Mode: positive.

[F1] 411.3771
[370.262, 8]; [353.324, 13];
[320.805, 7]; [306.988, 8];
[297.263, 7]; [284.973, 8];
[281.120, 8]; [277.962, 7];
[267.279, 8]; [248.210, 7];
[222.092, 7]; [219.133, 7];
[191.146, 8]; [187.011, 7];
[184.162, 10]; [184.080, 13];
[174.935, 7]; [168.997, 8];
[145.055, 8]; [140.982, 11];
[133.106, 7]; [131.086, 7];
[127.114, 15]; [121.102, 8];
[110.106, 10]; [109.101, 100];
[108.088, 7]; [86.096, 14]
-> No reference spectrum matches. Ranked ion formulas (unconfirmed): C28H47N2+ (38% of fragment height). Low-mass fragments fit 121.102 C9H13+, 86.096 C5H12N+. Retention 547 s.

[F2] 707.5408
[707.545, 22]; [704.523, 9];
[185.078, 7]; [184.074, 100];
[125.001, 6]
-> Likely the lipid PC 30:0 (C38H76NO8P, [M+H]+). What was isolated is the M+1 isotope of that ion. Retention 567 s.

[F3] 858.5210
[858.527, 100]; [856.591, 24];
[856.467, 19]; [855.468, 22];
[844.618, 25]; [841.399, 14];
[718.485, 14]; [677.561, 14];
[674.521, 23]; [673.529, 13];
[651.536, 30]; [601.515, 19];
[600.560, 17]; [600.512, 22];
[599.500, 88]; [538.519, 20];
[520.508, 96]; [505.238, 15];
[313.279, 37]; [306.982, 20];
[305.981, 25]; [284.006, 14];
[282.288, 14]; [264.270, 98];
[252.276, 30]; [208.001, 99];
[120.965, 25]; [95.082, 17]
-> Best ion formula, uncertain: C46H78NNaO10P+. A better scan would help confirm this. Retention 578 s.

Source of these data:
Acquired on: maXis
This injection: run type: pooled QC
Dataset: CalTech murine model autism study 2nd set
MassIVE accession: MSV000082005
